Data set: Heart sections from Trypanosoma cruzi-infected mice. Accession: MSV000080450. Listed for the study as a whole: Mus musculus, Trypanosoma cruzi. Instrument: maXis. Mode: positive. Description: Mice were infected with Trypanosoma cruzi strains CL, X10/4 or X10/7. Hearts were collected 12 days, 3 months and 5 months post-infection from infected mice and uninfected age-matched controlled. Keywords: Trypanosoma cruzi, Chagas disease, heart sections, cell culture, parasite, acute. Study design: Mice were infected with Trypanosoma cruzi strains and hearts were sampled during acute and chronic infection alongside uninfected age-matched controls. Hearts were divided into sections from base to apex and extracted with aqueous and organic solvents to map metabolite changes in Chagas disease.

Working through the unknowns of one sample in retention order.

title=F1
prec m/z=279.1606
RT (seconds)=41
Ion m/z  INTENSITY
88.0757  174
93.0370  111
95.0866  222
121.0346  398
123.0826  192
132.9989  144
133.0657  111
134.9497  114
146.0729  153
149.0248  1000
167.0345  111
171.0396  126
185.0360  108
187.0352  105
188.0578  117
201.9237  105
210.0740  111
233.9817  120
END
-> Tentative composition C16H23O4+. Much of the strong signal is not assigned to this ion.

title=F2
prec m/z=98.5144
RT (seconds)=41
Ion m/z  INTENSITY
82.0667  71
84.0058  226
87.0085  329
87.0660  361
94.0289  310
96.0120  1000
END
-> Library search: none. Formula: undetermined.

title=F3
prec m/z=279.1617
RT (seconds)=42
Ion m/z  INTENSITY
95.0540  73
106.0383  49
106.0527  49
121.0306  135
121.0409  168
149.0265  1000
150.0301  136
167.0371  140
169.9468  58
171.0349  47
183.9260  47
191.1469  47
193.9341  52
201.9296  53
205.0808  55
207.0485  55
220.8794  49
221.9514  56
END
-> Ion C16H23O4+, likely [M+H]+ of C16H22O4; structure open. Much of the strong signal is not assigned to this ion.

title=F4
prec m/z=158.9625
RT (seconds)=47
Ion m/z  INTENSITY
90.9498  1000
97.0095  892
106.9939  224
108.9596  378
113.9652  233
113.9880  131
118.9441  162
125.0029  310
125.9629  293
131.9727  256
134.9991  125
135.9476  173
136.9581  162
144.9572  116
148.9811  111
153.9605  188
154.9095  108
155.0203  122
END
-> Reads as inorganic or metal-containing ion. Confidence 0.80.

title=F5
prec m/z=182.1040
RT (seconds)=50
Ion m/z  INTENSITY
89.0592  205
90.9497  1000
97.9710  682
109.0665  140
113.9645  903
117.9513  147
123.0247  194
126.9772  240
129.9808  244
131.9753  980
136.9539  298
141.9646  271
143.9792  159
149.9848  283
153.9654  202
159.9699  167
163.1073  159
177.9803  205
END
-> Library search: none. Formula: undetermined.

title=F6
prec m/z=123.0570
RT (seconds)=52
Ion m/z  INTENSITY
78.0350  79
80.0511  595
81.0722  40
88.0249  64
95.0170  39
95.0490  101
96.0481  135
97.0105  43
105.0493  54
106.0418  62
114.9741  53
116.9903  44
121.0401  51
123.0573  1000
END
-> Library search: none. Formula: undetermined. Neutral losses: HNCO to 80.0511, CH3NO to 78.0350. Small ions: 80.0511 C5H6N+.

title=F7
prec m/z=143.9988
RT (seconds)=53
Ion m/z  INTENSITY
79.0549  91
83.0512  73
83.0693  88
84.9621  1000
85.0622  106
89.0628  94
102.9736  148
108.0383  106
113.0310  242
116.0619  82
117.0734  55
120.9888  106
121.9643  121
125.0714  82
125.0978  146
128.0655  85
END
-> Reads as inorganic or metal-containing ion. A better scan would help confirm this. Confidence 0.62.

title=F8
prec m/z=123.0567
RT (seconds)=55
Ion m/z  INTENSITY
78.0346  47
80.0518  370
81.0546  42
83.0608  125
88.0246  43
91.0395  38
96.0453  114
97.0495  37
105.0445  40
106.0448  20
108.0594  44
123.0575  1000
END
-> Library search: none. Formula: undetermined. Neutral losses: HCN to 96.0453, HNCO to 80.0518, CH3NO to 78.0346. Small ions: 83.0608 C4H7N2+, 78.0346 C5H4N+.

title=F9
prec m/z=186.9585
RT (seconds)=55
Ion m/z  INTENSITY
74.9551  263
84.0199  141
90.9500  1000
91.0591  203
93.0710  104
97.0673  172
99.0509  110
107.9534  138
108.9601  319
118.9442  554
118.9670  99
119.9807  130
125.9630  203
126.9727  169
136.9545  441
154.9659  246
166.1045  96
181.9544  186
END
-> Reads as inorganic or metal-containing ion. A better scan would help confirm this. Confidence 0.76.

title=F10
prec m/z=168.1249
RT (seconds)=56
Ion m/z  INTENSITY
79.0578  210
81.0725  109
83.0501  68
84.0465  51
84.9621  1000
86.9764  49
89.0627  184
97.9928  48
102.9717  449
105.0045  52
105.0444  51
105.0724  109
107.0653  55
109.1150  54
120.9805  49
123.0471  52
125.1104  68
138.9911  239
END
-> Reads as inorganic or metal-containing ion. A better scan would help confirm this. Confidence 0.78.

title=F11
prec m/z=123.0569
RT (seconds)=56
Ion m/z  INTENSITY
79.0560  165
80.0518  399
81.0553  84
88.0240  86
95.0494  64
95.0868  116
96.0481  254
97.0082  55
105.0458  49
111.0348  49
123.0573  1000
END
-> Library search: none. Formula: undetermined. Neutral losses: H2O to 105.0458, HNCO to 80.0518.

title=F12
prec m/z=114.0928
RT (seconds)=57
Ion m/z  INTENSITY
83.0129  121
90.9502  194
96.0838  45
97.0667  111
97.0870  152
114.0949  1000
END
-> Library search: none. Formula: undetermined. Neutral losses: NH3 to 97.0667.

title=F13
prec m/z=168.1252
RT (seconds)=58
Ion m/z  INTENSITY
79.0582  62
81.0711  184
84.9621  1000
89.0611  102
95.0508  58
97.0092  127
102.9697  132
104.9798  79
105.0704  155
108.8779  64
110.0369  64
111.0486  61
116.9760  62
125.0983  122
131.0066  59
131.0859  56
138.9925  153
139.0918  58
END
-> Reads as inorganic or metal-containing ion. A better scan would help confirm this. Confidence 0.78.

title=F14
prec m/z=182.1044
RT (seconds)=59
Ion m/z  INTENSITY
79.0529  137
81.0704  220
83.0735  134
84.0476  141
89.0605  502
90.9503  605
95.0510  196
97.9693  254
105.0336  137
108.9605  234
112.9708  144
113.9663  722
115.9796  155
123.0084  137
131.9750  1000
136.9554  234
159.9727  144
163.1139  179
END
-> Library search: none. Formula: undetermined. Small ions: 89.0605 C4H9O2+. Commonly read as 89.0605 (polyethylene glycol unit), though other structures fit.

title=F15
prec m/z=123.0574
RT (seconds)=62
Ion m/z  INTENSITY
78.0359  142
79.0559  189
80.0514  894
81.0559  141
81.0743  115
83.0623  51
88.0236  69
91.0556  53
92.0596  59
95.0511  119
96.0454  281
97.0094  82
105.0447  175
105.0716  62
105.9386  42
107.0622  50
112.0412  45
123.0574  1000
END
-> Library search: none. Formula: undetermined. Neutral losses: HCN to 96.0454, HNCO to 80.0514, CH3NO to 78.0359. Small ions: 79.0559 C6H7+.

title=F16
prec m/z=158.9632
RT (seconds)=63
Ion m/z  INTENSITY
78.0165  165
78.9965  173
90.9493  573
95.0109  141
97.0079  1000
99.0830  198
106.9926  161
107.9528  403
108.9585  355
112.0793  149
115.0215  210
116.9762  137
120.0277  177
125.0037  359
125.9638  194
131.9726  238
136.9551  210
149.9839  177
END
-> Reads as inorganic or metal-containing ion. A better scan would help confirm this. Confidence 0.76.

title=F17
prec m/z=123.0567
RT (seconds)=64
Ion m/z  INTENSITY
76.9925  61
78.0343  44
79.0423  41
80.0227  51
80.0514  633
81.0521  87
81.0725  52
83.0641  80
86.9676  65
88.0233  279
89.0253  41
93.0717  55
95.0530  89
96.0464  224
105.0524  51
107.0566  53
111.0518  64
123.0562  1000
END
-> Composition C6H7N2O+; not identified further. A better scan would help confirm this.

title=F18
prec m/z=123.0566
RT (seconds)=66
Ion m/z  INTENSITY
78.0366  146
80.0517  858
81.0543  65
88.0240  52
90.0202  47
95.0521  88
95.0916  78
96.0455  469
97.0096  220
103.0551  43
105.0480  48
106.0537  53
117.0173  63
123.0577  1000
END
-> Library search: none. Formula: undetermined. Neutral losses: HCN to 96.0455, HNCO to 80.0517.

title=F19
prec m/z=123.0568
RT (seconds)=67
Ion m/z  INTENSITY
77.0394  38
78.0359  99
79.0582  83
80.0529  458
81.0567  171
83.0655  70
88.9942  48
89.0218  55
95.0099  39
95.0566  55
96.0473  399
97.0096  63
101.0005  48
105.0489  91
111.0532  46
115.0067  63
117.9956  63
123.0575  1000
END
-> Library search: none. Formula: undetermined. Neutral losses: CH3NO to 78.0359. Small ions: 77.0394 C6H5+.

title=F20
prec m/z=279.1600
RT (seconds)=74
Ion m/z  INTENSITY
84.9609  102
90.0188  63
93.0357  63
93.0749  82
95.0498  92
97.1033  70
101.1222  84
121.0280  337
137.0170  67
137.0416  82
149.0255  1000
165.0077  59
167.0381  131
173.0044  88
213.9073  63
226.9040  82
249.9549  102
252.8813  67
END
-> Ion C16H23O4+, likely [M+H]+ of C16H22O4; structure open. Much of the strong signal is not assigned to this ion.

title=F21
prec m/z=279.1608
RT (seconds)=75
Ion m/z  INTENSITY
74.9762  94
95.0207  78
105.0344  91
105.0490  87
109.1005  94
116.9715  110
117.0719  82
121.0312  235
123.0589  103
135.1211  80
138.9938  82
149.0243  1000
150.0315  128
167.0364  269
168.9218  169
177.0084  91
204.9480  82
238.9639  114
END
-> Ion C16H23O4+, likely [M+H]+ of C16H22O4; structure open. Confidence 0.80.

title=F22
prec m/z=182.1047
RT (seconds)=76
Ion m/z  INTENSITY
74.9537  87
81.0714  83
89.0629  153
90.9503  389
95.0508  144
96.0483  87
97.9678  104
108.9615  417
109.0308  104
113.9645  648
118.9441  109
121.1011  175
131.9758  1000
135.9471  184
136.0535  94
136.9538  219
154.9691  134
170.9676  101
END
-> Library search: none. Formula: undetermined.

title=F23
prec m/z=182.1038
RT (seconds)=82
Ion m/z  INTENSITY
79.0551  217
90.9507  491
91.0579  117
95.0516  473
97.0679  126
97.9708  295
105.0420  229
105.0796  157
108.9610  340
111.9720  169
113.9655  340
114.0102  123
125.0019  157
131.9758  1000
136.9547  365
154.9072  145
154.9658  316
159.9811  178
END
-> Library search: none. Formula: undetermined.

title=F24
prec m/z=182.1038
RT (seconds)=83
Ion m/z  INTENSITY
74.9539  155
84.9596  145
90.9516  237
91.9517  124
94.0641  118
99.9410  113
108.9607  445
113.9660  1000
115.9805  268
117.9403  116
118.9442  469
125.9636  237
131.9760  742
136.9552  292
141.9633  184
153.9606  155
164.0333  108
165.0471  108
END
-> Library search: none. Formula: undetermined.

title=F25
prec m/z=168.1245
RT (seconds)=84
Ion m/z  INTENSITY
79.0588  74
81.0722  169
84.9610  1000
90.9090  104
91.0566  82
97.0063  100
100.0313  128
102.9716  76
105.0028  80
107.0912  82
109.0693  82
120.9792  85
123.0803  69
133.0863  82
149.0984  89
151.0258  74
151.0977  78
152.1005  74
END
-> Composition C6H18NO4+; not identified further. A better scan would help confirm this. Much of the strong signal is not assigned to this ion.
